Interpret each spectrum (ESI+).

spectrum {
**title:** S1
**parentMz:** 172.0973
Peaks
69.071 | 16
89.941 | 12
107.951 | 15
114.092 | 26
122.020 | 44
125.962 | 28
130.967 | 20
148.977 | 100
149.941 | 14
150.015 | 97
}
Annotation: Tentative composition C8H14NO3+. Much of the strong signal is not assigned to this ion. RT = 489 s

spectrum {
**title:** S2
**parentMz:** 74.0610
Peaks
56.050 | 44 [C3H6N+]
57.035 | 5 [C3H5O+]
74.061 | 100 [precursor]
}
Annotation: Tentative composition C3H8NO+. (p = 0.89). RT = 489 s.
Structure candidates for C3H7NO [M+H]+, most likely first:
- 2-aminoprop-2-en-1-ol, C=C(N)CO, p=15%
- N-Methylacetamide, CNC(C)=O, p=11%
- Propanamide, CCC(N)=O, p=9%
- 3-aminoprop-2-en-1-ol, NC=CCO, p=8%
- Aminoacetone, CC(=O)CN, p=7%
- not listed, p=50%

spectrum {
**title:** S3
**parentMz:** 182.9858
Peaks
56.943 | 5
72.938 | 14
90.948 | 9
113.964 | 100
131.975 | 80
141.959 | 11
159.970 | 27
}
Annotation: Reads as inorganic or metal-containing ion. (p = 0.80). RT = 486 s

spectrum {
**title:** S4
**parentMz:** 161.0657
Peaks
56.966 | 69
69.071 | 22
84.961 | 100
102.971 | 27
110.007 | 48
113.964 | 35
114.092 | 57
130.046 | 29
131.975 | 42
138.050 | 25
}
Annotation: By mass alone: 69.071 C5H9+. RT = 489 s

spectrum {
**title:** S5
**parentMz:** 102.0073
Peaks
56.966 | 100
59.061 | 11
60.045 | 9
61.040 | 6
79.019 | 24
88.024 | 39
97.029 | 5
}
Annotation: By mass alone: 79.019 C5H3O+. RT = 482 s

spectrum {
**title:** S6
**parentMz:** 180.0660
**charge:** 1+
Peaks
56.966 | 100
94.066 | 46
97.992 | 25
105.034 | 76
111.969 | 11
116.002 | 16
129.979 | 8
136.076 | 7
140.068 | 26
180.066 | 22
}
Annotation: Tentative composition C9H10NO3+. Much of the strong signal is not assigned to this ion. RT = 490 s

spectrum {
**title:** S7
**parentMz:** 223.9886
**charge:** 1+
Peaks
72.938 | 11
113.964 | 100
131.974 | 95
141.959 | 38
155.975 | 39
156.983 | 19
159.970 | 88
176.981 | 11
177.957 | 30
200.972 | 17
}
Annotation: Reads as inorganic or metal-containing ion. (p = 0.80). RT = 500 s

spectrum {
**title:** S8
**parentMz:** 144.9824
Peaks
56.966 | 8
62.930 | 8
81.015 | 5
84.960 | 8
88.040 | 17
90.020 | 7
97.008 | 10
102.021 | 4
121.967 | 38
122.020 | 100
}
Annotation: Reads as inorganic or metal-containing ion. (p = 0.80). RT = 495 s

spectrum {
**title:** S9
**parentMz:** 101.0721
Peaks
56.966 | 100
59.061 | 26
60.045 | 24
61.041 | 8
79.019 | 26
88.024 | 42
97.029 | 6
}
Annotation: Neutral losses: C2H2O to 59.061. By mass alone: 60.045 C2H6NO+, 59.061 C2H7N2+. RT = 503 s

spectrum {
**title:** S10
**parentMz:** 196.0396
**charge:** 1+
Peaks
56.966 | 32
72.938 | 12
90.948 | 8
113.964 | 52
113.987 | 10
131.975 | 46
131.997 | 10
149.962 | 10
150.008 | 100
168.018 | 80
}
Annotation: Likely calcium adduct ion: CaC6H10N3O2+. (p = 0.55). RT = 479 s

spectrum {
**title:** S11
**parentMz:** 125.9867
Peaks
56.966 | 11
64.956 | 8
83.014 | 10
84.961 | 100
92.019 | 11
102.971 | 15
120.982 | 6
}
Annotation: Reads as inorganic or metal-containing ion. (p = 0.80). RT = 490 s

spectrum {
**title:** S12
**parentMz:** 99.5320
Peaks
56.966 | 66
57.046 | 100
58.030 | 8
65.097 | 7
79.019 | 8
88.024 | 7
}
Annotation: Unknown. RT = 485 s

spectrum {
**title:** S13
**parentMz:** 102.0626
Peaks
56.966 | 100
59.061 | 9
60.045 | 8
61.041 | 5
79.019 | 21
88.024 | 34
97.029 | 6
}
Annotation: Not annotated. RT = 478 s

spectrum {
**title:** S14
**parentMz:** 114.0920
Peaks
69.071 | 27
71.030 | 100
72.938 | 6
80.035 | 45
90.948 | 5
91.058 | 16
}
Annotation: The ion is C6H12NO+. Possibly formed in the source. Much of the strong signal is not assigned to this ion. RT = 484 s

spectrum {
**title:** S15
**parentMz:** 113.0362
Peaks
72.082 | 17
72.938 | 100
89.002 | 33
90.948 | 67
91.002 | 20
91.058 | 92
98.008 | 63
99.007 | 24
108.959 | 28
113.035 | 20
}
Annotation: Unknown. RT = 478 s

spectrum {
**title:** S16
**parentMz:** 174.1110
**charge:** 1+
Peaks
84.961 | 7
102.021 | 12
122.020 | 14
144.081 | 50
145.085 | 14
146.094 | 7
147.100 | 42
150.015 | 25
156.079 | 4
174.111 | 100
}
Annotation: Neutral losses: HCN to 147.100. RT = 487 s

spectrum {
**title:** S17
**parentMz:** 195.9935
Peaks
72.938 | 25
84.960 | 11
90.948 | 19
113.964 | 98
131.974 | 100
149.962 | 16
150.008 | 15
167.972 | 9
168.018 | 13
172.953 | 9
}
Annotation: Reads as inorganic or metal-containing ion. (p = 0.80). RT = 483 s

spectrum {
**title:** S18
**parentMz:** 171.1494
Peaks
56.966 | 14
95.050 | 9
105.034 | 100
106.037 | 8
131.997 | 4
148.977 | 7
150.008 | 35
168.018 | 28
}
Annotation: Tentative composition C9H19N2O+. This scan alone may not settle the call. Much of the strong signal is not assigned to this ion. RT = 474 s

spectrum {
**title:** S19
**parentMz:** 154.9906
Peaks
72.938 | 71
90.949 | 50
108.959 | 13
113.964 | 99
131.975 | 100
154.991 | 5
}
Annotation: Reads as inorganic or metal-containing ion. (p = 0.80). RT = 488 s

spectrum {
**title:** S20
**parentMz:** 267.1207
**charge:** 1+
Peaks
90.978 | 5
123.043 | 9 [C5H8NaO2+]
146.095 | 7
161.841 | 5
179.105 | 31 [C9H16NaO2+]
202.086 | 6
202.105 | 6
209.079 | 70 [C9H14NaO4+]
221.115 | 7 [C11H18NaO3+]
267.122 | 100 [precursor]
}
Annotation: Likely formula C12H20O5 ([M+Na]+, ion C12H20NaO5+). (p = 0.87). RT = 491 s

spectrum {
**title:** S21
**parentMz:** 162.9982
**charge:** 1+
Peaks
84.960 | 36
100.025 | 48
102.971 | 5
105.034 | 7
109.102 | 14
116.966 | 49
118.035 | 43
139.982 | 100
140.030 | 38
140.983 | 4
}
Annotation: Reads as inorganic or metal-containing ion. (p = 0.80). RT = 500 s

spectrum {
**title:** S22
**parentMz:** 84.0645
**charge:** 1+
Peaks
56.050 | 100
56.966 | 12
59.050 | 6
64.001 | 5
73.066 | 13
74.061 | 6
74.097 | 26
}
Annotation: No confident match or formula. RT = 474 s

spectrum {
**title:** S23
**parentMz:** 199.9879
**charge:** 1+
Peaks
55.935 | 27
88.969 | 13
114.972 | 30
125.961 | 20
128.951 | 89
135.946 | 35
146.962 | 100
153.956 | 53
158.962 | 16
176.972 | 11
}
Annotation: Reads as inorganic or metal-containing ion. (p = 0.80). RT = 479 s

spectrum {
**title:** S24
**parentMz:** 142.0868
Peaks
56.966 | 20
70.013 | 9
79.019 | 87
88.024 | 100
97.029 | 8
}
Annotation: Tentative composition C7H12NO2+. Another ion of the same compound would help confirm this. Much of the strong signal is not assigned to this ion. RT = 486 s

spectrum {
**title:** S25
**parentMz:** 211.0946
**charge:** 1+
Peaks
88.953 | 65
106.964 | 11
111.043 | 11 [C4H8NaO2+]
123.042 | 100 [C5H8NaO2+]
124.974 | 7
129.980 | 7
147.990 | 8
165.053 | 6 [C7H10NaO3+]
168.077 | 21
211.095 | 9 [precursor]
}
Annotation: Likely formula C9H16O4 ([M+Na]+, ion C9H16NaO4+). (p = 0.79). RT = 492 s

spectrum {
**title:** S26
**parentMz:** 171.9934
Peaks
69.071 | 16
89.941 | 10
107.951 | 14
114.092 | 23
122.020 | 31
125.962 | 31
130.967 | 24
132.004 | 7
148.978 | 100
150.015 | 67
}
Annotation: Reads as inorganic or metal-containing ion. This scan alone may not settle the call. (p = 0.78). RT = 493 s

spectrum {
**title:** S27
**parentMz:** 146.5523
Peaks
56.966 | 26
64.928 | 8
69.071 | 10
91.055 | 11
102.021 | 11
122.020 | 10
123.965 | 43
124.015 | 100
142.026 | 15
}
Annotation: Not annotated. RT = 495 s

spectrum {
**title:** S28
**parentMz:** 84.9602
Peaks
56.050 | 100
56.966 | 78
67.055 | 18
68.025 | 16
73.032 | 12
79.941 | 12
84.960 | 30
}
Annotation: Neutral losses: CO to 56.966. RT = 483 s

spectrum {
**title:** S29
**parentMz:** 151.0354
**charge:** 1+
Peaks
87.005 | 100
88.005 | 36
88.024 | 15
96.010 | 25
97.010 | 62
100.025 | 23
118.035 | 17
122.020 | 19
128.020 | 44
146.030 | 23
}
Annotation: Likely magnesium adduct ion: MgC5H7N2O2+. (p = 0.64). RT = 490 s

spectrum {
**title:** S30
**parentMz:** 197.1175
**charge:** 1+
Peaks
107.086 | 29 [C8H11+]
113.964 | 67
125.060 | 49 [C7H9O2+]
131.974 | 57
133.101 | 29 [C10H13+]
135.117 | 43 [C10H15+]
137.060 | 86 [C8H9O2+]
161.097 | 40 [C11H13O+]
179.107 | 100 [C11H15O2+]
197.118 | 56 [precursor]
}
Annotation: Tentatively Loliolide, CC1(C)CC(O)CC2(C)OC(=O)C=C12 (C11H16O3, [M+H]+). (p = 0.58). RT = 499 s.
Structure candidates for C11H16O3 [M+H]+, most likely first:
- Loliolide, CC1(C)CC(O)CC2(C)OC(=O)C=C12, p=58%
- 9-ethyl-9-hydroxy-4-oxatricyclo[5.2.1.02,6]decan-3-one, CCC1(O)CC2CC1C1C(=O)OCC21, p=6%
- 9-ethyl-8-hydroxy-4-oxatricyclo[5.2.1.02,6]decan-3-one, CCC1C(O)C2CC1C1C(=O)OCC21, p=5%
- 8-ethyl-9-hydroxy-4-oxatricyclo[5.2.1.02,6]decan-3-one, CCC1C(O)C2CC1C1COC(=O)C21, p=5%
- 8-hydroxy-5,5-dimethyl-4-oxatricyclo[5.2.1.02,6]decan-3-one, CC1(C)OC(=O)C2C3CC(O)C(C3)C21, p=5%
- not listed, p=21%

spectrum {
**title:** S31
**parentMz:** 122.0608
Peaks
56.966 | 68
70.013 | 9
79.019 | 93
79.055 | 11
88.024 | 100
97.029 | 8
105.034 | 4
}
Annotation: Neutral losses: HNCO to 79.055. By mass alone: 79.055 C6H7+, 79.019 C5H3O+. RT = 475 s

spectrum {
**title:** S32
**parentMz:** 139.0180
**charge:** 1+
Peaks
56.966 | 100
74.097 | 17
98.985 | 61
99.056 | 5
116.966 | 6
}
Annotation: Reads as inorganic or metal-containing ion. (p = 0.80). RT = 502 s

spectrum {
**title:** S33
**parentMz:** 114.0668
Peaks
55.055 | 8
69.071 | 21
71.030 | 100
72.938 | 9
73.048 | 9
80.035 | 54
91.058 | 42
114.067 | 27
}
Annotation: Tentative composition C4H8N3O+. Much of the strong signal is not assigned to this ion. RT = 476 s

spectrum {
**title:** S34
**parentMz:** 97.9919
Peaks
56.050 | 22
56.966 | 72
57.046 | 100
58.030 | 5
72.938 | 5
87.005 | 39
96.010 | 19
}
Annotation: Unknown. RT = 483 s

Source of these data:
Sample origin: Equus caballus
Study design: Plasma from Arabian horses with equine metabolic syndrome (obesity, hyperinsulinemia) and matched controls was profiled by untargeted LC-MS to find metabolic markers. Groups are control, EMS and EMS treated.
Material: blood plasma
Method: dd-MS2 acquisition
Study: Metabolomics Workbench ST000244 - GNPS - Metabolomic Diagnosis in Horse
MassIVE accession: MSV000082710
